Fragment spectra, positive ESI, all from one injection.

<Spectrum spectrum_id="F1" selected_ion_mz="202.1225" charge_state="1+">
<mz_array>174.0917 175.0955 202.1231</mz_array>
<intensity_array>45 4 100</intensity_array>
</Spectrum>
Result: Tentatively 6-ethoxy-2,4-dimethylquinoline, CCOc1ccc2nc(C)cc(C)c2c1 (C13H15NO, [M+H]+). (p = 0.67). RT 11.5 min.
Possible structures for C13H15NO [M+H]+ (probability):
  67% 6-ethoxy-2,4-dimethylquinoline, CCOc1ccc2nc(C)cc(C)c2c1
  33% something else
Peaks:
  174.0917 = C11H12NO+ (C2H4 lost)
  202.1231 = precursor

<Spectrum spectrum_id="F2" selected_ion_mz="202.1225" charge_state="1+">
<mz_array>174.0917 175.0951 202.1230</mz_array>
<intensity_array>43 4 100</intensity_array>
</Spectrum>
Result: Tentatively 6-ethoxy-2,4-dimethylquinoline, CCOc1ccc2nc(C)cc(C)c2c1 (C13H15NO, [M+H]+). (p = 0.67). RT 11.4 min.
Possible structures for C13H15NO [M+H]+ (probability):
  67% 6-ethoxy-2,4-dimethylquinoline, CCOc1ccc2nc(C)cc(C)c2c1
  33% something else
Peaks:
  174.0917 = C11H12NO+ (C2H4 lost)
  202.1230 = precursor

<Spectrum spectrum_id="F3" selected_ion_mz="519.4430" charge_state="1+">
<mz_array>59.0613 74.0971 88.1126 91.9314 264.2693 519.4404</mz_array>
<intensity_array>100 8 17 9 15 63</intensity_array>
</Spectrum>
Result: Tentative composition C31H60NaO4+. This ion alone may not settle the call. Some main peaks are unassigned, so the spectrum may be mixed. RT 11.7 min.

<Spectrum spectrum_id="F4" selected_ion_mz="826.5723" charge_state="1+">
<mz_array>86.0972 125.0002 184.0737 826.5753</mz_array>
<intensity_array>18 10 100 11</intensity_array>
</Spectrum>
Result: Tentative composition C49H81NO7P+. This ion alone may not settle the call. (p = 0.50). RT 11.8 min.
Peaks:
  86.0972 = C5H12N+
  125.0002 = C2H6O4P+
  826.5753 = precursor

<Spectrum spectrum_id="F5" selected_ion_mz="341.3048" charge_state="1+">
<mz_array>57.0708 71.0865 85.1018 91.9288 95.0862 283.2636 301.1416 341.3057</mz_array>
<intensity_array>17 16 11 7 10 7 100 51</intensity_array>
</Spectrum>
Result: Ion formula C21H41O3+; adduct and structure open. Some main peaks are unassigned, so the spectrum may be mixed. RT 11.6 min.

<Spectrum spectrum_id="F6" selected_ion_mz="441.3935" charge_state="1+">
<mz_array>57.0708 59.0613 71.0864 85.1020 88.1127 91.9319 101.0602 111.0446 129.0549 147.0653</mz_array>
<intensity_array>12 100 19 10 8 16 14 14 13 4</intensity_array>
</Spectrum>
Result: C27H53O4+; most likely C27H52O4 as [M+H]+. No structure assigned. Some main peaks are unassigned, so the spectrum may be mixed. RT 11.7 min.

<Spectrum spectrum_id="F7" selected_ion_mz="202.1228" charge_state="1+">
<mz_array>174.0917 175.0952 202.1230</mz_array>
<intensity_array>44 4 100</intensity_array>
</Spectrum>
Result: Tentatively 6-ethoxy-2,4-dimethylquinoline, CCOc1ccc2nc(C)cc(C)c2c1 (C13H15NO, [M+H]+). (p = 0.67). RT 11.8 min.
Possible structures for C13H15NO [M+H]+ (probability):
  67% 6-ethoxy-2,4-dimethylquinoline, CCOc1ccc2nc(C)cc(C)c2c1
  33% something else
Peaks:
  174.0917 = C11H12NO+ (C2H4 lost)
  202.1230 = precursor

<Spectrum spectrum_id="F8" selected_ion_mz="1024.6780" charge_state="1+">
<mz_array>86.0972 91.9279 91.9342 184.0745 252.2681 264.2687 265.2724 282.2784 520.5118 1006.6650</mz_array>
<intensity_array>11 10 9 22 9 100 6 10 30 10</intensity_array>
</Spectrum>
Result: C52H98NO18+; most likely C52H97NO18 as [M+H]+. No structure assigned. A better scan would help confirm this. (p = 0.92). RT 11.8 min.
Possible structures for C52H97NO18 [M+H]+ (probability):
  26% CCCCCCCCCCCCCC=CC(O)C(COC1OC(CO)C(OC2OC(CO)C(OC3OC(CO)C(O)C(O)C3O)C(O)C2O)C(O)C1O)NC(=O)CCCCCCCCCCCCCCC
  8% iGb3Cer d18:1/16:0, CCCCCCCCCCCCCC=CC(O)C(COC1OC(CO)C(OC2OC(CO)C(O)C(OC3OC(CO)C(O)C(O)C3O)C2O)C(O)C1O)NC(=O)CCCCCCCCCCCCCCC
  4% CCCCCCCCCCCCCC=CC(O)C(COC1OC(COC2OC(COC3OC(CO)C(O)C(O)C3O)C(O)C(O)C2O)C(O)C(O)C1O)NC(=O)CCCCCCCCCCCCCCC
  62% something else
Peaks:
  86.0972 = C5H12N+
  264.2687 = C18H34N+

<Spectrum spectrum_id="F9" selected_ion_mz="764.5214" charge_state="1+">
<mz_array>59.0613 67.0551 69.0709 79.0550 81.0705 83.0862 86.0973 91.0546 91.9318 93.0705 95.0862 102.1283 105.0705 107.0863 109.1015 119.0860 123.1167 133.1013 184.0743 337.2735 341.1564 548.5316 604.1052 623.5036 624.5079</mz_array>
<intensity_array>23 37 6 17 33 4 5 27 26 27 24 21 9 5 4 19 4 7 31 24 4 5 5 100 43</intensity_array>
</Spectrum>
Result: Ion formula C43H75NO8P+; adduct and structure open. Likely class: Glycerophospholipids. (p = 0.99). RT 11.5 min.
Peaks:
  67.0551 = C5H7+
  69.0709 = C5H9+
  79.0550 = C6H7+
  81.0705 = C6H9+
  83.0862 = C6H11+
  86.0973 = C5H12N+
  91.0546 = C7H7+
  93.0705 = C7H9+
  95.0862 = C7H11+
  102.1283 = C6H16N+
  105.0705 = C8H9+
  107.0863 = C8H11+
  109.1015 = C8H13+
  119.0860 = C9H11+
  123.1167 = C9H15+
  133.1013 = C10H13+
  337.2735 = C21H37O3+
  341.1564 = C24H21O2+

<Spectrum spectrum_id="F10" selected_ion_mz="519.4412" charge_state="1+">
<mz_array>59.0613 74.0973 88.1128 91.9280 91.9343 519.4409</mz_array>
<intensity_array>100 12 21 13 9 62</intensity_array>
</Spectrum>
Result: Ion formula C31H60NaO4+; adduct and structure open. This ion alone may not settle the call. Some main peaks are unassigned, so the spectrum may be mixed. RT 11.6 min.

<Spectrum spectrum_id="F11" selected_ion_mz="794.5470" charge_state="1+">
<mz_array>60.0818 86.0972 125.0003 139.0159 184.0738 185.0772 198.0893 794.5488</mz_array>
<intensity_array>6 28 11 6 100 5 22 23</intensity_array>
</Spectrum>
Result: By mass alone: 86.0972 C5H12N+, 60.0818 C3H10N+. Formula: undetermined. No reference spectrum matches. RT 11.4 min.

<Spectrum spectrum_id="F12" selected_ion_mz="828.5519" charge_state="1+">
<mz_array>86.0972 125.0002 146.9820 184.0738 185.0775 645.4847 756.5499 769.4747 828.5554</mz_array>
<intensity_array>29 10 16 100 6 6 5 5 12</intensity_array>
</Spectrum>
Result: Tentative composition C46H80NNaO8P+. Likely class: Glycerophospholipids. (p = 0.85). RT 11.4 min.
Peaks:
  86.0972 = C5H12N+
  146.9820 = C2H5NaO4P+
  828.5554 = precursor

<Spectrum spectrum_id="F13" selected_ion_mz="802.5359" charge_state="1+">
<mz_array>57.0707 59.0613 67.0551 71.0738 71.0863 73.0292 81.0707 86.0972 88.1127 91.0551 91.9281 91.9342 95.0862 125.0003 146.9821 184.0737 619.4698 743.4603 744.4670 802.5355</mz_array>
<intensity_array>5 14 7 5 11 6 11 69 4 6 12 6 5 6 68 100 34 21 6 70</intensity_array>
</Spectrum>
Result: Tentative composition C44H78NNaO8P+. (p = 0.87). RT 11.4 min.
Peaks:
  57.0707 = C4H9+
  67.0551 = C5H7+
  71.0863 = C5H11+
  73.0292 = C3H5O2+
  81.0707 = C6H9+
  86.0972 = C5H12N+
  88.1127 = C5H14N+
  91.0551 = C7H7+
  95.0862 = C7H11+
  146.9821 = C2H5NaO4P+
  744.4670 = C40H68NNaO8P+ (C4H10 lost)
  802.5355 = precursor

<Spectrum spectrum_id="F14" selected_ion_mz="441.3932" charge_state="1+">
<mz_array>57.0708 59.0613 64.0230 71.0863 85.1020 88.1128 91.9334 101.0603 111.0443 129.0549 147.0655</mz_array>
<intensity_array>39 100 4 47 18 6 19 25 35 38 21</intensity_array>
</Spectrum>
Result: C27H53O4+; most likely C27H52O4 as [M+H]+. No structure assigned. (p = 0.90). RT 11.5 min.
Possible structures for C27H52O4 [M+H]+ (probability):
  14% CCCCCCCCCCCCCOC(=O)CCCCC(=O)OCCCCCCCC (in silico)
  86% something else
Peaks:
  57.0708 = C4H9+
  71.0863 = C5H11+
  85.1020 = C6H13+
  101.0603 = C5H9O2+
  111.0443 = C6H7O2+
  129.0549 = C6H9O3+
  147.0655 = C6H11O4+

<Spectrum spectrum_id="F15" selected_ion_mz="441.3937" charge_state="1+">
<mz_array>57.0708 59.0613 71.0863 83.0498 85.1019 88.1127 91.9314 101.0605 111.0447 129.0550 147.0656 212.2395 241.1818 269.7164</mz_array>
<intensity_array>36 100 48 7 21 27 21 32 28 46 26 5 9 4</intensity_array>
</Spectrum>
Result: C27H53O4+; most likely C27H52O4 as [M+H]+. No structure assigned. (p = 0.90). RT 11.4 min.
Possible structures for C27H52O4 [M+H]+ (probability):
  14% CCCCCCCCCCCCCOC(=O)CCCCC(=O)OCCCCCCCC (in silico)
  86% something else
Peaks:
  57.0708 = C4H9+
  71.0863 = C5H11+
  83.0498 = C5H7O+
  85.1019 = C6H13+
  101.0605 = C5H9O2+
  111.0447 = C6H7O2+
  129.0550 = C6H9O3+
  147.0656 = C6H11O4+
  241.1818 = C14H25O3+

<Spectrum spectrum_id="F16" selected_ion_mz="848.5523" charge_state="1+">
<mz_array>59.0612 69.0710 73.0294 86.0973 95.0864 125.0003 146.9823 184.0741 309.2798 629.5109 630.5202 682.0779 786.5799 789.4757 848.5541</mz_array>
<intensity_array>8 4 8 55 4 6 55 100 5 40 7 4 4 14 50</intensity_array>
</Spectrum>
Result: By mass alone: 86.0973 C5H12N+, 73.0294 C3H5O2+, 59.0612 C2H7N2+. Formula: undetermined. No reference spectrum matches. RT 11.9 min.

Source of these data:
Organism or sample type: Homo sapiens
Mass spectrometer: Q-Exactive
Preparation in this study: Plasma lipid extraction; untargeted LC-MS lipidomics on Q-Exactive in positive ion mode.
Material: plasma
Method: positive mode LC-MS, Q-Exactive
Clinical group: normal control
Data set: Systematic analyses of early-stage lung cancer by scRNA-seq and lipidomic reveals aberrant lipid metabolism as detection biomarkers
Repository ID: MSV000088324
